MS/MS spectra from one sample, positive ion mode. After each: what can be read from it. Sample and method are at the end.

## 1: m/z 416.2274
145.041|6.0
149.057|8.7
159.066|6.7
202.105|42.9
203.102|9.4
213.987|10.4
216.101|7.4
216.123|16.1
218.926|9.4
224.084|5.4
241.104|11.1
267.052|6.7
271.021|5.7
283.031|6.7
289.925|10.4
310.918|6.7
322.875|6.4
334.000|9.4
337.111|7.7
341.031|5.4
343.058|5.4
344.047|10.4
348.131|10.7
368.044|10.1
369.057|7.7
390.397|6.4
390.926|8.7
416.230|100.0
Composition C20H34NO8+; not identified further. This scan alone may not settle the call. Eluted at 2.5 min.

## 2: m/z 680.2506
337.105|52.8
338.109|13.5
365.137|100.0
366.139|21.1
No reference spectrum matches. Candidate ion formulas, none certain: C39H38NO10+ (score 0.25, explains 72%). Eluted at 2.5 min.

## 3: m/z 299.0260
116.027|28.6 C3H6N3S+
120.040|14.7
133.088|5.8
148.049|4.6 C7H6N3O+
156.007|5.0
160.992|6.2
163.075|7.0
168.149|6.0
177.090|6.5
184.005|50.2 C7H6NO3S+
184.989|5.0
185.013|4.8 C5H5N4O2S+
193.992|6.7 C5H8NO3S2+
230.082|5.5
239.005|4.3 C8H7N4OS2+
257.244|9.6
268.964|3.8
277.017|7.2
277.078|5.8
281.024|4.8
292.124|5.3
296.036|8.4
297.254|4.6
299.027|100.0 C10H11N4O3S2+ precursor
Likely formula C10H10N4O3S2 ([M+H]+, ion C10H11N4O3S2+). Class: Benzene and substituted derivatives. Eluted at 2.5 min.
Structure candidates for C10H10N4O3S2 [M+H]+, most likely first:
- Cc1nnc(NS(=O)(=O)c2ccc(NC=O)cc2)s1 (in silico) 19%
- other 81%

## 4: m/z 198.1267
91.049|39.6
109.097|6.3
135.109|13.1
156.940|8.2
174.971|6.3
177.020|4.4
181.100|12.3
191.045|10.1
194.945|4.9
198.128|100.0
Ion formula probably C14H16N+. Eluted at 2.6 min.

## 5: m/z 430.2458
123.107|4.8
133.064|3.6 C9H9O+
149.059|3.5 C9H9O2+
174.069|5.5
176.093|12.4
193.123|2.9 C12H17O2+
216.122|67.9 C10H18NO4+
233.075|3.1
241.038|4.5
242.138|4.1 C12H20NO4+
245.065|2.9 C10H13O7+
255.117|5.4
257.100|4.7 C12H17O6+
258.073|3.3
258.922|5.0
261.101|5.0
283.022|4.3
291.105|3.6 C12H19O8+
293.038|5.2
303.158|5.7 C18H23O4+
318.105|3.6
319.107|4.3
331.020|4.5
334.091|4.7
358.856|3.5
365.133|4.3
370.066|6.2
370.886|4.1
384.012|6.7
386.081|3.1
397.042|3.8
400.056|3.3
401.140|3.6
427.095|4.5
428.085|5.4
430.241|100.0 C21H36NO8+ precursor
Tentatively COC(=O)CCC(=O)OCCN1C(C)(C)CC(OC(=O)CCC(=O)OC)CC1(C)C (C21H35NO8, [M+H]+). This scan alone may not settle the call. Eluted at 2.7 min.
Structure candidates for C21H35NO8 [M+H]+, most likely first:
- COC(=O)CCC(=O)OCCN1C(C)(C)CC(OC(=O)CCC(=O)OC)CC1(C)C 57%
- other 43%

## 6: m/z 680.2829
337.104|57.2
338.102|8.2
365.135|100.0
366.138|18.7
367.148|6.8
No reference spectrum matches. Candidate ion formulas, none certain: C40H42NO9+ (score 0.20, explains 73%). Eluted at 2.8 min.

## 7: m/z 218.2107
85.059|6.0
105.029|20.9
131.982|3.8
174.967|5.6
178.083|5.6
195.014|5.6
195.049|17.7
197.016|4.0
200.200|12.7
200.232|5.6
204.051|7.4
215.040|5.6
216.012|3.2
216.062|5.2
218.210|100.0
Ion formula probably C12H28NO2+. This scan alone may not settle the call. Eluted at 2.9 min.

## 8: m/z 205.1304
105.031|3.7 C5H6NaO+
106.037|1.0
149.075|1.0
178.118|23.1 C9H17NNaO+
179.122|1.8
182.124|1.0
195.047|1.4
196.130|1.3
200.002|1.0
205.130|100.0 C10H18N2NaO+ precursor
Ion formula probably C10H18N2NaO+. Eluted at 3.0 min.

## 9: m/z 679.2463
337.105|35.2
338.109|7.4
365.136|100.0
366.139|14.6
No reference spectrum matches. Formula: undetermined. Eluted at 3.0 min.

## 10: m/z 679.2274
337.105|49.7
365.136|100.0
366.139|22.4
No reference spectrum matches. Candidate ion formulas, none certain: C32H39O16+ (score 0.18, explains 72%). Eluted at 3.2 min.

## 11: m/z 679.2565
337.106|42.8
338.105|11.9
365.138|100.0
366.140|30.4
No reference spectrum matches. Candidate ion formulas, none certain: C33H43O15+ (score 0.40, explains 63%). Eluted at 3.3 min.

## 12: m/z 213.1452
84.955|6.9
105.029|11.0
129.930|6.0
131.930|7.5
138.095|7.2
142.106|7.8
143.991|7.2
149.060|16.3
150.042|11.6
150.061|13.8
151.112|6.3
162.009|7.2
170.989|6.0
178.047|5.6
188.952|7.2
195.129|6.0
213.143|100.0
Ion formula probably C10H22NaO3+. Another ion of the same compound would help confirm this. Eluted at 3.3 min.

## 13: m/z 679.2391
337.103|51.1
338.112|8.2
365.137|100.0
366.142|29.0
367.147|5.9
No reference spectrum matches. Candidate ion formulas, none certain: C22H48O21P+ (score 0.08, explains 65%). Eluted at 3.4 min.

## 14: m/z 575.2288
261.109|31.8
263.116|6.2
335.245|4.2
337.105|100.0
338.107|14.9
339.116|4.6 C18H20NaO5+
365.133|48.3
366.143|17.0
Likely formula C31H36O9 ([M+Na]+, ion C31H36NaO9+). Eluted at 3.4 min.

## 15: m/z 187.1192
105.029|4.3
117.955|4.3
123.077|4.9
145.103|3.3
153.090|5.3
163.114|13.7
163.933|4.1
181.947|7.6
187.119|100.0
Composition C10H16N2Na+; not identified further. Another ion of the same compound would help confirm this. Eluted at 3.5 min.

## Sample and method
Acquired on: maXis
Run type: blank
Title: DrugMetabolism
